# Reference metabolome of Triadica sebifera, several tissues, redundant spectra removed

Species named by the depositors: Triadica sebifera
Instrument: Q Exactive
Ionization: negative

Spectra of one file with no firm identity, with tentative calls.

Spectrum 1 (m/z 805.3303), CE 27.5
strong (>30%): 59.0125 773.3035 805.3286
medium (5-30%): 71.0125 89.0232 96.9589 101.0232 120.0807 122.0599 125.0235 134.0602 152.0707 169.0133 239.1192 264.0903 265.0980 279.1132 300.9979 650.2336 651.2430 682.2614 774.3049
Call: [M-H]- of C41H50N4O13; a weak lead is C=CC1=C(C)C(Cc2[nH]c(C3c4[nH]c(Cc5[nH]c(C=O)c(C)c5CCOC5OC(CO)C(O)C(O)C5O)c(C)c4C(=O)C3C(=O)OC)c(CCC(=O)O)c2C)NC1=O or something close to it. Likely class: Tetrapyrroles and derivatives.
Assigned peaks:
122.0599: C5H6N4-•
125.0235: C4H3N3O2-•
134.0602: C6H6N4-•
169.0133: C5H3N3O4-•
239.1192: C15H15N2O-
264.0903: C16H12N2O2-•
265.0980: C16H13N2O2-
279.1132: C17H15N2O2-
651.2430: C33H37N3O11-•
682.2614: C34H40N3O12- (C7H9NO lost)
773.3035: C40H45N4O12- (CH4O lost)
805.3286: C41H49N4O13- (precursor)
Possible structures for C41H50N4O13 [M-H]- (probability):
0.61 C=CC1=C(C)C(Cc2[nH]c(C3c4[nH]c(Cc5[nH]c(C=O)c(C)c5CCOC5OC(CO)C(O)C(O)C5O)c(C)c4C(=O)C3C(=O)OC)c(CCC(=O)O)c2C)NC1=O
0.39 other

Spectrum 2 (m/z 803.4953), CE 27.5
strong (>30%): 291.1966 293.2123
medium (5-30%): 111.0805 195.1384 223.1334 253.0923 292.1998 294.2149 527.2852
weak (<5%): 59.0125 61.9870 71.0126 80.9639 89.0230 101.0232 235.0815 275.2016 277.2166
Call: Tentative composition C45H71O12-.
Assigned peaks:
195.1384: C12H19O2-
223.1334: C13H19O3-
253.0923: C9H17O8-
291.1966: C18H27O3-
293.2123: C18H29O3-
527.2852: C27H43O10-

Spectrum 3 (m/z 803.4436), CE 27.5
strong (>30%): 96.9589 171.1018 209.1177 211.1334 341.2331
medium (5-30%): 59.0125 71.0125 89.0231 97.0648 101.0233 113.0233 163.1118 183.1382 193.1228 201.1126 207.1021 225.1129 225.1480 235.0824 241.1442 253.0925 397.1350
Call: Tentative composition C40H67O16-.
Assigned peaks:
183.1382: C11H19O2-
193.1228: C12H17O2-
201.1126: C10H17O4-
207.1021: C12H15O3-
209.1177: C12H17O3-
211.1334: C12H19O3-
225.1129: C12H17O4-
235.0824: C9H15O7-
241.1442: C13H21O4-
253.0925: C9H17O8-
341.2331: C19H33O5-
397.1350: C15H25O12-

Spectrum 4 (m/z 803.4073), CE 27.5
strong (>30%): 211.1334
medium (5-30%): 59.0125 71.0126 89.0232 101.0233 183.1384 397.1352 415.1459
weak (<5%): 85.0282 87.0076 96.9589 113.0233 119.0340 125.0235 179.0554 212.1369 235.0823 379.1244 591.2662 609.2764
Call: Likely formula C39H64O17 ([M-H]-, ion C39H63O17-).
Assigned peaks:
183.1384: C11H19O2-
211.1334: C12H19O3-
379.1244: C15H23O11-
397.1352: C15H25O12-
415.1459: C15H27O13-

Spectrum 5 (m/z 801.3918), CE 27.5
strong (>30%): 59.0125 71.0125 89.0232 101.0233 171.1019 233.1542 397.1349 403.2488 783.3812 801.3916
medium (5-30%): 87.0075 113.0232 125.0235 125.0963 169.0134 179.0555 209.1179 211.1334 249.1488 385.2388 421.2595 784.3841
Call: Tentative composition C39H61O17-.
Assigned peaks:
125.0963: C8H13O-
169.0134: C7H5O5-
171.1019: C9H15O3-
179.0555: C6H11O6-
209.1179: C12H17O3-
211.1334: C12H19O3-
233.1542: C15H21O2-
385.2388: C24H33O4-
397.1349: C15H25O12-
403.2488: C24H35O5-
421.2595: C24H37O6-
783.3812: C39H59O16- (H2O lost)
801.3916: C39H61O17- (precursor)

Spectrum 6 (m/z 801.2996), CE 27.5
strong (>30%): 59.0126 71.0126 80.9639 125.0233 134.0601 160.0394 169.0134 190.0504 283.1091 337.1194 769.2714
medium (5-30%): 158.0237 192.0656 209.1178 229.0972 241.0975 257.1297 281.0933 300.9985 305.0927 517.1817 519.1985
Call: Tentative composition C41H45N4O13-.
Assigned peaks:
125.0233: C4H3N3O2-•
134.0601: C6H6N4-•
160.0394: C7H4N4O-•
169.0134: C5H3N3O4-•
190.0504: C10H8NO3-
192.0656: C8H8N4O2-•
209.1178: C12H17O3-
257.1297: C15H17N2O2-
281.0933: C16H13N2O3-
283.1091: C16H15N2O3-
305.0927: C18H13N2O3-
337.1194: C19H17N2O4-
517.1817: C25H29N2O10-
519.1985: C25H31N2O10-
769.2714: C40H41N4O12- (CH4O lost)

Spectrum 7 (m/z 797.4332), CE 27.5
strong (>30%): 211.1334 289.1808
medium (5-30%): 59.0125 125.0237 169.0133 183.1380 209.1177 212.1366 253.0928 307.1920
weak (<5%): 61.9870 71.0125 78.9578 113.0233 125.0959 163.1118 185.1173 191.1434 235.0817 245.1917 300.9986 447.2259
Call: Tentative composition C41H65O15-.
Assigned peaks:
125.0237: C6H5O3-
209.1177: C12H17O3-
211.1334: C12H19O3-
245.1917: C17H25O-
253.0928: C9H17O8-
289.1808: C18H25O3-
307.1920: C18H27O4-

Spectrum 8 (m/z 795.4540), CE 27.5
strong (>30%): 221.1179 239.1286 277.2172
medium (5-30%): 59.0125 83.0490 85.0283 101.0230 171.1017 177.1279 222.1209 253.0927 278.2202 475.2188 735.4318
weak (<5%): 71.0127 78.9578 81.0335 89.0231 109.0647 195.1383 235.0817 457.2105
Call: Tentative composition C42H67O14-.
Assigned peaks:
177.1279: C12H17O-
221.1179: C13H17O3-
239.1286: C13H19O4-
253.0927: C9H17O8-
277.2172: C18H29O2-
475.2188: C22H35O11-
735.4318: C40H63O12- (C2H4O2 lost)

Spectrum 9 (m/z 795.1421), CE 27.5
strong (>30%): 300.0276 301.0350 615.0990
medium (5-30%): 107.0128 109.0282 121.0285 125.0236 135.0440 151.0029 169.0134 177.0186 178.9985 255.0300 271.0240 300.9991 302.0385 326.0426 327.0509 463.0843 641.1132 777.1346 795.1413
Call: Tentative composition C37H31O20-.
Assigned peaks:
125.0236: C6H5O3-
177.0186: C9H5O4-
300.0276: C15H8O7-•
301.0350: C15H9O7-
326.0426: C17H10O7-•
327.0509: C17H11O7-
463.0843: C28H15O7-
615.0990: C28H23O16- (C9H8O4 lost)
795.1413: C37H31O20- (precursor)

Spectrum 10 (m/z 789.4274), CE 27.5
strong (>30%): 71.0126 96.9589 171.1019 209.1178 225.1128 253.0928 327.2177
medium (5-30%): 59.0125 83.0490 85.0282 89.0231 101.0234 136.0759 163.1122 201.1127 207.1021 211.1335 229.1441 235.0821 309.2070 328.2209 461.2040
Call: Likely formula C39H66O16 ([M-H]-, ion C39H65O16-).
Assigned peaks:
163.1122: C11H15O-
171.1019: C9H15O3-
201.1127: C10H17O4-
207.1021: C12H15O3-
209.1178: C12H17O3-
211.1335: C12H19O3-
225.1128: C12H17O4-
229.1441: C12H21O4-
235.0821: C9H15O7-
253.0928: C9H17O8-
309.2070: C18H29O4-
327.2177: C18H31O5-
461.2040: C21H33O11-

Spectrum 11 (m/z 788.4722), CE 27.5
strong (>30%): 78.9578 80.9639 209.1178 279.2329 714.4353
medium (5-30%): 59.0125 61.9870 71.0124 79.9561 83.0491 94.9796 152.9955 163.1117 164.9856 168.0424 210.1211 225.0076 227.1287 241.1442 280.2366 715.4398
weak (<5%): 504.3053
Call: Tentatively the lipid PC 30:4;O2 (C38H68NO10P, [M+CH3COO]-).
Assigned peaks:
152.9955: C3H6O5P-
168.0424: C4H11NO4P-
209.1178: C12H17O3-
227.1287: C12H19O4-
241.1442: C13H21O4-
279.2329: C18H31O2-
714.4353: C37H65NO10P- (C3H6O2 lost)

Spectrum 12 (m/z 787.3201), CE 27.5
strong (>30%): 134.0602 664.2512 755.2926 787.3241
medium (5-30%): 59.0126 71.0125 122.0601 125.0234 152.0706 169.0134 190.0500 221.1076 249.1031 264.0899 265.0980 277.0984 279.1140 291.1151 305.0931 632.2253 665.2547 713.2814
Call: Tentative composition C41H47N4O12-.
Assigned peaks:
122.0601: C5H6N4-•
125.0234: C4H3N3O2-•
134.0602: C6H6N4-•
249.1031: C16H13N2O-
265.0980: C16H13N2O2-
277.0984: C17H13N2O2-
279.1140: C17H15N2O2-
305.0931: C18H13N2O3-
632.2253: C33H34N3O10- (C8H13NO2 lost)
664.2512: C34H38N3O11- (C7H9NO lost)
713.2814: C38H41N4O10- (C3H6O2 lost)
755.2926: C40H43N4O11- (CH4O lost)
787.3241: C41H47N4O12- (precursor)

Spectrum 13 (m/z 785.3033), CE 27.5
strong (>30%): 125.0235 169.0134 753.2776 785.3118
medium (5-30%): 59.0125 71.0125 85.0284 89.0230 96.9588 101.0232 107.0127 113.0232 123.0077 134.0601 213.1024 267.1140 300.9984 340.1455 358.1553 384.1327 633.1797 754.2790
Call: Likely formula C41H46N4O12 ([M-H]-, ion C41H45N4O12-).
Assigned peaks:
125.0235: C4H3N3O2-•
134.0601: C6H6N4-•
169.0134: C5H3N3O4-•
267.1140: C16H15N2O2-
340.1455: C22H18N3O-
753.2776: C40H41N4O11- (CH4O lost)
785.3118: C41H45N4O12- (precursor)
Possible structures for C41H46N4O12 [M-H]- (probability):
0.10 C=CC1=C(C)C(=Cc2[nH]c(C3c4[nH]c(Cc5[nH]c(C=O)c(C)c5C=C)c(C)c4C(=O)C3C(=O)OC)c(CCC(=O)OC3OC(CO)C(O)C(O)C3O)c2C)NC1=O (in silico)
0.90 other

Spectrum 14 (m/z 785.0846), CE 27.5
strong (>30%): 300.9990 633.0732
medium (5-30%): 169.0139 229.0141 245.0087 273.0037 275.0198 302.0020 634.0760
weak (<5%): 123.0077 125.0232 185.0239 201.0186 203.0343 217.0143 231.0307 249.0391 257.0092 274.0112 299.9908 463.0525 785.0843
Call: Likely formula C34H26O22 ([M-H]-, ion C34H25O22-). Likely class: Tannins.
Assigned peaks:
169.0139: C7H5O5-
275.0198: C13H7O7-
633.0732: C27H21O18- (C7H4O4 lost)
785.0843: C34H25O22- (precursor)
Possible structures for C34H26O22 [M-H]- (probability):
0.09 Tellimagrandin I, O=CC(OC(=O)c1cc(O)c(O)c(O)c1)C(OC(=O)c1cc(O)c(O)c(O)c1)C1OC(=O)c2cc(O)c(O)c(O)c2-c2c(cc(O)c(O)c2O)C(=O)OCC1O
0.06 O=C(OCC1OC(OC(=O)c2cc(O)c(O)c(O)c2)C(O)C2OC(=O)c3cc(O)c(O)c(O)c3-c3c(cc(O)c(O)c3O)C(=O)OC12)c1cc(O)c(O)c(O)c1
0.85 other

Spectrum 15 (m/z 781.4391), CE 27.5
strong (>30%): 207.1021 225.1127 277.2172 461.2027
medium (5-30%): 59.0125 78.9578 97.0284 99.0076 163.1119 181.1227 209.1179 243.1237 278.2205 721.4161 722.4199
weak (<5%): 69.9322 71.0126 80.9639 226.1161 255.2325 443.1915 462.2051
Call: Tentative composition C41H65O14-.
Assigned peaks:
181.1227: C11H17O2-
207.1021: C12H15O3-
209.1179: C12H17O3-
225.1127: C12H17O4-
243.1237: C12H19O5-
277.2172: C18H29O2-
461.2027: C21H33O11-
721.4161: C39H61O12- (C2H4O2 lost)
